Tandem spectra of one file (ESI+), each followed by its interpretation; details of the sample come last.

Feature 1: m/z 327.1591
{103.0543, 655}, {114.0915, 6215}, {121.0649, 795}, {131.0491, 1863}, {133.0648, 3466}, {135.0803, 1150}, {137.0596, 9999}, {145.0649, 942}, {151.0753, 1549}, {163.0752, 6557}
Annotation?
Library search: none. No formula scored well. Low-mass fragments fit 135.0803 C9H11O+, 121.0649 C8H9O+, 114.0915 C6H12NO+, 103.0543 C8H7+. RT 2.3 min.

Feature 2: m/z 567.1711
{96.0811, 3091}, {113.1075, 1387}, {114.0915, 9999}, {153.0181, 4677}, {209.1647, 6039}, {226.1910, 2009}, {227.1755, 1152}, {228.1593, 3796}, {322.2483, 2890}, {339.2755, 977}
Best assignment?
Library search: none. No formula scored well. Low-mass fragments fit 114.0915 C6H12NO+, 113.1075 C6H13N2+, 96.0811 C6H10N+. RT 2.3 min.

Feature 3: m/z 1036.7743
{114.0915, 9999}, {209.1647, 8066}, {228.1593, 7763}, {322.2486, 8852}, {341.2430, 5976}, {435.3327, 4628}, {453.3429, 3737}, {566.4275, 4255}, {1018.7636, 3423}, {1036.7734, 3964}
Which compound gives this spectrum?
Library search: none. No formula scored well. Low-mass fragments fit 114.0915 C6H12NO+. RT 2.3 min.

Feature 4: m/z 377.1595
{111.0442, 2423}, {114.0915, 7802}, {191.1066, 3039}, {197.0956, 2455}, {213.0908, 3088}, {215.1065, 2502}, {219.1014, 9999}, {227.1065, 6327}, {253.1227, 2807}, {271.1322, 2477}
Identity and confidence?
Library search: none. No formula scored well. Low-mass fragments fit 114.0915 C6H12NO+, 111.0442 C6H7O2+. RT 2.3 min.

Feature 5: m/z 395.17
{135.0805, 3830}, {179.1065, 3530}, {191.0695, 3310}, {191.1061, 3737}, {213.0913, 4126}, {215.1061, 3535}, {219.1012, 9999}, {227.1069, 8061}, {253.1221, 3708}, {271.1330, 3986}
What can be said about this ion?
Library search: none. No formula scored well. Low-mass fragments fit 135.0805 C9H11O+. RT 2.3 min.

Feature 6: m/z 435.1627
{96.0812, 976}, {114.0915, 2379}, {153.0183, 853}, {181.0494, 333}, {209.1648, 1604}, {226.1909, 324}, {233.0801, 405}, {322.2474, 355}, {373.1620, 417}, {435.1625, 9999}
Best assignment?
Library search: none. No formula scored well. Low-mass fragments fit 114.0915 C6H12NO+, 96.0812 C6H10N+. RT 2.3 min.

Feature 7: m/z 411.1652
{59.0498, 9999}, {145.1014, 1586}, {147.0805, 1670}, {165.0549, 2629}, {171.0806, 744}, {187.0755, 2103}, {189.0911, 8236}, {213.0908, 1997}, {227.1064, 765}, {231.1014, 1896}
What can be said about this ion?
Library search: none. No formula scored well. Low-mass fragments fit 145.1014 C11H13+. RT 2.5 min.

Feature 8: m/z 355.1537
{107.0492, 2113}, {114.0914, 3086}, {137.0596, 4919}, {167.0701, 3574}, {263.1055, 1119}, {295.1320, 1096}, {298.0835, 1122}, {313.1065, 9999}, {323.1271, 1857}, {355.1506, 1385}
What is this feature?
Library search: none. No formula scored well. Low-mass fragments fit 114.0914 C6H12NO+, 107.0492 C7H7O+. RT 2.4 min.

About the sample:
Organism or sample type: Euphorbiaceae
MS platform: Q-Exactive Plus
Preparation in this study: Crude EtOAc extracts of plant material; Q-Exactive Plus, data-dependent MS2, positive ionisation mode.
Sample metadata: material: plant crude extract; extract: ethyl acetate; method: Q-Exactive Plus, ddMS2, positive mode; setting: New Caledonia
Data set: New Caledonian Euphorbiaceae part1
Tags: euphorbiaceae, new-caledonia
